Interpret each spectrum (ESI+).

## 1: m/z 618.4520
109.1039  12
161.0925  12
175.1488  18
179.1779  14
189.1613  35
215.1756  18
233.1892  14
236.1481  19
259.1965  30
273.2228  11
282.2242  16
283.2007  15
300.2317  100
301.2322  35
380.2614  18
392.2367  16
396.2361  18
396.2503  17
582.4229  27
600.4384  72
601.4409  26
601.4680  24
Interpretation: No formula scored well. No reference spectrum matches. RT = 184 s CE 20.

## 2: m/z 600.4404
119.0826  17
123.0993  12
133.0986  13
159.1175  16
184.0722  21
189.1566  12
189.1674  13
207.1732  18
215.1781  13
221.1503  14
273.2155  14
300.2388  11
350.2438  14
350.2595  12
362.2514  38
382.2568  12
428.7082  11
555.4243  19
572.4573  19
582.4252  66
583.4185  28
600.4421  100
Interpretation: Mass differences fit NH3 to 583.4185. Low-mass fragments fit 159.1175 C12H15+. No formula scored well. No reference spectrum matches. RT = 181 s CE 20.

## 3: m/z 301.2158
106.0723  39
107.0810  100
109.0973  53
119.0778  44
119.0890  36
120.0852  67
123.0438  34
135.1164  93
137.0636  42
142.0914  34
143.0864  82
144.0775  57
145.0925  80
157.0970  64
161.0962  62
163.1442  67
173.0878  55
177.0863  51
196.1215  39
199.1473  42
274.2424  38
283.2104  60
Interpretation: Best ion formula, uncertain: C20H29O2+. Some main peaks are unassigned, so the spectrum may be mixed. RT = 186 s CE 20.

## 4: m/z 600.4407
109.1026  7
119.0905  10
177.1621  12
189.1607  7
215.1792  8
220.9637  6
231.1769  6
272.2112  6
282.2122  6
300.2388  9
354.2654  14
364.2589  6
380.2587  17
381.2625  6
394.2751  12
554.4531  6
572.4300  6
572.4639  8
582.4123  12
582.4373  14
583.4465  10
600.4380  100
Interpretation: No formula scored well. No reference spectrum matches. RT = 183 s CE 20.

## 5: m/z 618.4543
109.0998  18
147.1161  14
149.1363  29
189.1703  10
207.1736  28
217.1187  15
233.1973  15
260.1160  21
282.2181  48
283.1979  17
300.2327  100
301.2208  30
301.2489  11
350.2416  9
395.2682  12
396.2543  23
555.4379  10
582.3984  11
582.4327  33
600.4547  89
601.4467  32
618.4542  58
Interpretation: Low-mass fragments fit 147.1161 C11H15+. No formula scored well. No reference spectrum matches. RT = 187 s CE 20.

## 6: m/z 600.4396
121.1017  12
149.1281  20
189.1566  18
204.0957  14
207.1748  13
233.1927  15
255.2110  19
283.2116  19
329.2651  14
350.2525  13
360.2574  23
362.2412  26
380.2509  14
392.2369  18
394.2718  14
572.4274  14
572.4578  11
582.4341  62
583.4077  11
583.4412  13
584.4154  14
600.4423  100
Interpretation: Low-mass fragments fit 149.1281 C6H17N2O2+, 121.1017 C9H13+. No formula scored well. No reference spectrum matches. RT = 182 s CE 20.

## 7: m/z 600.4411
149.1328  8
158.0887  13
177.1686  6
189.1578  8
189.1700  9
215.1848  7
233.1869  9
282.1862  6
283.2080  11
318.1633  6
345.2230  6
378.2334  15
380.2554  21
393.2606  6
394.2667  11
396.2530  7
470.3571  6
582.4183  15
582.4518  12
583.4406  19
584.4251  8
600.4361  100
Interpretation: Low-mass fragments fit 149.1328 C11H17+. No formula scored well. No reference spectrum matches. RT = 188 s CE 20.

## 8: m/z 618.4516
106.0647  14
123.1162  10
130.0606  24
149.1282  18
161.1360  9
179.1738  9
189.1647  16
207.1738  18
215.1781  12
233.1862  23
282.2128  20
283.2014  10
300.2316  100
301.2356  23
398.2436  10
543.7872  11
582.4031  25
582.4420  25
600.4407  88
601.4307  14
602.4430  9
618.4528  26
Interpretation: Mass differences fit H2O to 600.4407. Low-mass fragments fit 149.1282 C6H17N2O2+, 123.1162 C9H15+, 106.0647 C7H8N+. No formula scored well. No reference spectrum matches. RT = 187 s CE 20.

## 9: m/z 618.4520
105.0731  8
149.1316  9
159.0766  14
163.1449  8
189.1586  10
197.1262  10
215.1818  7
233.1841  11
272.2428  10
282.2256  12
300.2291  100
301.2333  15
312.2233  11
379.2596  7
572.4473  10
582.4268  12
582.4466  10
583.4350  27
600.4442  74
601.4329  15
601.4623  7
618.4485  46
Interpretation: Mass differences fit H2O to 600.4442. Low-mass fragments fit 159.0766 C6H11N2O3+, 149.1316 C11H17+. No formula scored well. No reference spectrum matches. RT = 183 s CE 20.

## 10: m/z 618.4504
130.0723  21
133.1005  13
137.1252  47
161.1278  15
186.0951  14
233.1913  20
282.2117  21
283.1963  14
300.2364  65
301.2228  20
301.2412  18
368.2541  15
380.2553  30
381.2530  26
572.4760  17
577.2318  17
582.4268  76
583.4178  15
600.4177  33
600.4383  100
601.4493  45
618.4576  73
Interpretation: Mass differences fit H2O + NH3 to 583.4178. Low-mass fragments fit 133.1005 C10H13+. No formula scored well. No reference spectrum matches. RT = 182 s CE 20.

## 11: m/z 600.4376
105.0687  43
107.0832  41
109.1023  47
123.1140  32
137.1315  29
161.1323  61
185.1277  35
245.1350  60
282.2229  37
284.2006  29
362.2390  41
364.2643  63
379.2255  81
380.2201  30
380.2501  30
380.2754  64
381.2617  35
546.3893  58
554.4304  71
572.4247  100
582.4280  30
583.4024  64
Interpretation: Mass differences fit H2O to 582.4280. Low-mass fragments fit 161.1323 C12H17+. No formula scored well. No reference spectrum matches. RT = 181 s CE 20.

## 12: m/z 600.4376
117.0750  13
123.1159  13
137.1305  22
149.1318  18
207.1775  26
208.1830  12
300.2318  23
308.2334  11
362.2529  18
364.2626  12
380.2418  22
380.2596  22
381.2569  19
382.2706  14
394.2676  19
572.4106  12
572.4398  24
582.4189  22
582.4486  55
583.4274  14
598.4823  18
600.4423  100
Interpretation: Mass differences fit C2H4 to 572.4106. Low-mass fragments fit 149.1318 C11H17+. No formula scored well. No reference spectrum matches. RT = 182 s CE 20.

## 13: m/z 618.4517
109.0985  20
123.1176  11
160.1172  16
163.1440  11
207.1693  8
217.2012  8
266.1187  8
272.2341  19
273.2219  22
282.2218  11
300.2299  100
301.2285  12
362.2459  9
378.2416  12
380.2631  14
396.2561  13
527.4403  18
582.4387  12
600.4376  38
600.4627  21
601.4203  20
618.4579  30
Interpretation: Low-mass fragments fit 163.1440 C7H19N2O2+, 123.1176 C9H15+. No formula scored well. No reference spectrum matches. RT = 185 s CE 20.

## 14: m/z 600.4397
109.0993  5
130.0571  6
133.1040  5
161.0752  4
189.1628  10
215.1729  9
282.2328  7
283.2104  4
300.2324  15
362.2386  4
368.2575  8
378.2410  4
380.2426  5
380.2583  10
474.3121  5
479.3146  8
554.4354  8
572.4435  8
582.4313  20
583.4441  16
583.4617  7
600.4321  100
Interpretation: Mass differences fit H2O to 582.4313, CH2O2 to 554.4354. No formula scored well. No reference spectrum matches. RT = 185 s CE 20.

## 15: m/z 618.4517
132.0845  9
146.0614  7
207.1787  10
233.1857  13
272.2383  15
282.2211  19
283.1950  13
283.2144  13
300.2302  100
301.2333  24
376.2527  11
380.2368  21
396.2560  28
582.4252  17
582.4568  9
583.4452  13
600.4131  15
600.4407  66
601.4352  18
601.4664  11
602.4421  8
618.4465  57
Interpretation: No formula scored well. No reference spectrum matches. RT = 185 s CE 20.

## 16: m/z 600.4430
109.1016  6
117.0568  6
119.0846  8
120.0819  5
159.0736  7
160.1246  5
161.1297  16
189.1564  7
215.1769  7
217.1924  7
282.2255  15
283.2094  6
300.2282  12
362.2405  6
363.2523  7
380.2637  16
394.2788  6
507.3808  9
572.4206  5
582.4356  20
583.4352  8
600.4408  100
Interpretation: Mass differences fit H2O to 582.4356. Low-mass fragments fit 119.0846 C9H11+, 109.1016 C8H13+. No formula scored well. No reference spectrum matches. RT = 187 s CE 20.

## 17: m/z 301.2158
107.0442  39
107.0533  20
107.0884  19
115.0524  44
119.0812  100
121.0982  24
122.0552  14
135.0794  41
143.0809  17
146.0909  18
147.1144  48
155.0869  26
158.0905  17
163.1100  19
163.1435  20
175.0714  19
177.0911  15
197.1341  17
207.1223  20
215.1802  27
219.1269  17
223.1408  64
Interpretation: No formula scored well. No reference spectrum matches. RT = 185 s CE 20.

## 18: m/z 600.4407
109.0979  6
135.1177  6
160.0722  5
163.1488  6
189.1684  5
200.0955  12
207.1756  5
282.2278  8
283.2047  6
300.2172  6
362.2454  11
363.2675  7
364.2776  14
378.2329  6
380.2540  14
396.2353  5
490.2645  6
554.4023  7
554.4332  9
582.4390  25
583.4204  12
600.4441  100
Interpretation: Mass differences fit C2H6O to 554.4023. Low-mass fragments fit 163.1488 C12H19+, 135.1177 C10H15+. No formula scored well. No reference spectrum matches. RT = 184 s CE 20.

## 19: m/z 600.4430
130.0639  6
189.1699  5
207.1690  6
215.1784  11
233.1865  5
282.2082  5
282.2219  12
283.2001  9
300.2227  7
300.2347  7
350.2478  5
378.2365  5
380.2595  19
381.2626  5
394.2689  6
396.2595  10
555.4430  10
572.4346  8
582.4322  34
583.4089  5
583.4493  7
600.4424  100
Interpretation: Mass differences fit H2O to 582.4322. No formula scored well. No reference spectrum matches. RT = 186 s CE 20.

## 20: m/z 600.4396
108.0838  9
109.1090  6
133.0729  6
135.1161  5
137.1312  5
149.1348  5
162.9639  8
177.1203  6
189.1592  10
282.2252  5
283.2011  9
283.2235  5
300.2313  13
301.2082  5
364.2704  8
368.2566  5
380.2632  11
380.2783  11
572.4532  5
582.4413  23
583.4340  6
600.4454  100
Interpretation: Low-mass fragments fit 135.1161 C10H15+. No formula scored well. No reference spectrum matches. RT = 182 s CE 20.

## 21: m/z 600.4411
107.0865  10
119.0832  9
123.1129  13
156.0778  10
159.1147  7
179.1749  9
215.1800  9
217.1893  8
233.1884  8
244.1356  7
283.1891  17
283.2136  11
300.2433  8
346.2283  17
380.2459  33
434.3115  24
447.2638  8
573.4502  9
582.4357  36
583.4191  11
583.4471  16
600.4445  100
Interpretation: Mass differences fit NH3 to 583.4191. No formula scored well. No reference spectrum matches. RT = 188 s CE 20.

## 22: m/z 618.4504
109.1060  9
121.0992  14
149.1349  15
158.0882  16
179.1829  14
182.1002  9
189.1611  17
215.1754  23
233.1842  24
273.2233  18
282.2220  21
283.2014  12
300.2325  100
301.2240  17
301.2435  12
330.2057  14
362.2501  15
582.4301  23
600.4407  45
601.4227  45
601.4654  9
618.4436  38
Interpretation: Best ion formula, uncertain: C40H60NO4+. RT = 183 s CE 20.
Assigned peaks: 601.4227 C40H57O4+ loss of NH3; 600.4407 C40H58NO3+ loss of H2O; 582.4301 C40H56NO2+ loss of 2 H2O; 330.2057 C20H28NO3+; 300.2325 C20H30NO+; 282.2220 C20H28N+

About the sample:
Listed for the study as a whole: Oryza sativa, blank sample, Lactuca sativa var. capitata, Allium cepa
Instrument: Waters Xevo G2 Q-Tof
Run details: organism: Zingiber mioga; tissue: spike inflorescence
Data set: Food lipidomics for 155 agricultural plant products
